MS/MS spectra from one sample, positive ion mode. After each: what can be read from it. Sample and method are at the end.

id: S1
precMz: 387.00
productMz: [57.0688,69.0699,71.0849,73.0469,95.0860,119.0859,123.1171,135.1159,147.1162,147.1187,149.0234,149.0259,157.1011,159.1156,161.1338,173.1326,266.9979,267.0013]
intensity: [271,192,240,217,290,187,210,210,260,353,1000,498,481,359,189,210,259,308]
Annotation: Low-mass fragments fit 173.1326 C13H17+, 123.1171 C9H15+, 119.0859 C9H11+, 95.0860 C7H11+, 69.0699 C5H9+. It comes off at 17.2 min.

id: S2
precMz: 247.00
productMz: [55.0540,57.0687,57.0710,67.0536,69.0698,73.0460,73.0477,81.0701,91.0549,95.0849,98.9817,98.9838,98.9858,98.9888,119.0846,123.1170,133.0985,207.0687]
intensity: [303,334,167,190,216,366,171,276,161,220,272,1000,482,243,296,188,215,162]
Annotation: Low-mass fragments fit 55.0540 C4H7+. It comes off at 17.2 min.

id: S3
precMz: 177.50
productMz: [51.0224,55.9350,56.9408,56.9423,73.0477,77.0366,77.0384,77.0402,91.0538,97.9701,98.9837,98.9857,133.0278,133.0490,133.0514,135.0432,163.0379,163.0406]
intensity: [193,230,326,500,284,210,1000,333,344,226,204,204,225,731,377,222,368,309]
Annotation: Unknown. It comes off at 17.2 min.

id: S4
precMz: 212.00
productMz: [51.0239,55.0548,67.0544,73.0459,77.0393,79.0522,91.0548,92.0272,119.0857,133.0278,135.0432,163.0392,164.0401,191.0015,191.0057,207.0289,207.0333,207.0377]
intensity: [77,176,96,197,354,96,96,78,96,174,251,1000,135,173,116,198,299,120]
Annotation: Unassigned. It comes off at 17.5 min.

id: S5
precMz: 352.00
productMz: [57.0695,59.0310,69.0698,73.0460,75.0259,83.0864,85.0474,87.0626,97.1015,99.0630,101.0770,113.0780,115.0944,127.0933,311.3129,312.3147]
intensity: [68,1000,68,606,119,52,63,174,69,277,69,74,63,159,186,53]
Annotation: Low-mass fragments fit 97.1015 C7H13+, 69.0698 C5H9+, 57.0695 C4H9+. It comes off at 17.7 min.

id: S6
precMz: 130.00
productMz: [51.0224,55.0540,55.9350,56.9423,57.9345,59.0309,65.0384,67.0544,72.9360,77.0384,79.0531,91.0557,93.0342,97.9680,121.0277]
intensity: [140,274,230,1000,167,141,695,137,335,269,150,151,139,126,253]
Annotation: No annotation. It comes off at 17.8 min.

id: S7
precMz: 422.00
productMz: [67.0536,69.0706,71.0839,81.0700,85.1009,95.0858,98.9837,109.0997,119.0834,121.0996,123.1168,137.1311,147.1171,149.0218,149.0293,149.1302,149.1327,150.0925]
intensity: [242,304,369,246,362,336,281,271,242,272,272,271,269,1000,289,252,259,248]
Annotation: Low-mass fragments fit 149.1327 C11H17+, 147.1171 C11H15+, 123.1168 C9H15+, 95.0858 C7H11+, 85.1009 C6H13+, 81.0700 C6H9+. It comes off at 18.0 min.

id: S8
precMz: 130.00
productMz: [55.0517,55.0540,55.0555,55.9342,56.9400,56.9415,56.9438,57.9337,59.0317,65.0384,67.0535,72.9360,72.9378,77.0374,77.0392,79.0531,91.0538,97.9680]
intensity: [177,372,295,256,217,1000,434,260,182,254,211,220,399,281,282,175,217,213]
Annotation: Not annotated. It comes off at 18.6 min.

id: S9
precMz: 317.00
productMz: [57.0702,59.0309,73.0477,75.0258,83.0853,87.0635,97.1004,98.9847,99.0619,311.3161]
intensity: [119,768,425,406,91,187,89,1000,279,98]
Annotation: Low-mass fragments fit 83.0853 C6H11+, 57.0702 C4H9+. It comes off at 19.0 min.

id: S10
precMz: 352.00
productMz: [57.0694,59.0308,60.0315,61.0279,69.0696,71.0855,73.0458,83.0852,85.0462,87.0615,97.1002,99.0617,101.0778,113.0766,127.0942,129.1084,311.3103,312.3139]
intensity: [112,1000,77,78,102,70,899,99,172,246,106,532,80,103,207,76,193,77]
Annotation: Low-mass fragments fit 83.0852 C6H11+, 71.0855 C5H11+, 69.0696 C5H9+. It comes off at 19.0 min.

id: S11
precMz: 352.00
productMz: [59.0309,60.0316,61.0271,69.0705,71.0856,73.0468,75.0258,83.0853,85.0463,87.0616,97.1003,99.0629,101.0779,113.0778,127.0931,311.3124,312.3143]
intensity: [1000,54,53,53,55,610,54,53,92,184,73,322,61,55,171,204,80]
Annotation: Low-mass fragments fit 83.0853 C6H11+, 71.0856 C5H11+. It comes off at 20.6 min.

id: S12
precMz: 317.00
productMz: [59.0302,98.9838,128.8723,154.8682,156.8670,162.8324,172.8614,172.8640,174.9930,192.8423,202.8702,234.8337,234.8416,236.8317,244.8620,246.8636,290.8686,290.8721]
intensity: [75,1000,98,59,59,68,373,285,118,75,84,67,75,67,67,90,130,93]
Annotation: Likely inorganic or metal-containing ion. It comes off at 23.3 min.

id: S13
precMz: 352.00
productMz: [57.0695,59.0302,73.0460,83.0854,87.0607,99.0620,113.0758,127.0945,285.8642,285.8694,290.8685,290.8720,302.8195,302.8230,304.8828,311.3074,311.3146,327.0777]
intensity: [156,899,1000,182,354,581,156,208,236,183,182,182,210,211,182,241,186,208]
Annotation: Likely inorganic or metal-containing ion. A better scan would help confirm this. It comes off at 23.3 min.

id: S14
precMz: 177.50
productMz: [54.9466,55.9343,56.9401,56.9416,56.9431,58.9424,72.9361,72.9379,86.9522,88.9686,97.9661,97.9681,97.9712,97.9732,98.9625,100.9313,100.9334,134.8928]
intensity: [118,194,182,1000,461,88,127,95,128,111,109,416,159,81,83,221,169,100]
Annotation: Likely inorganic or metal-containing ion. A better scan would help confirm this. It comes off at 23.3 min.

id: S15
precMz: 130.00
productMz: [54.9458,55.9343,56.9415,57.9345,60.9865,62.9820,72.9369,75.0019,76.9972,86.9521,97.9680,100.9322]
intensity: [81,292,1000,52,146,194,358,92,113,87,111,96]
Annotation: Likely inorganic or metal-containing ion. A better scan would help confirm this. It comes off at 23.4 min.

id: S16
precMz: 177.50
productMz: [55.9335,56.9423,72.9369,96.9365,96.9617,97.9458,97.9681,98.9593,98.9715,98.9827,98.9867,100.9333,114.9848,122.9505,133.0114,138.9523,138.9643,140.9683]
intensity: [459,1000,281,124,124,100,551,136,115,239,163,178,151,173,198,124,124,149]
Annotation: Likely inorganic or metal-containing ion. A better scan would help confirm this. It comes off at 23.8 min.

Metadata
Study organism: Water
This injection: method: in-house method, reversed-phase LC-HRMS; material: river water passive sampler extract
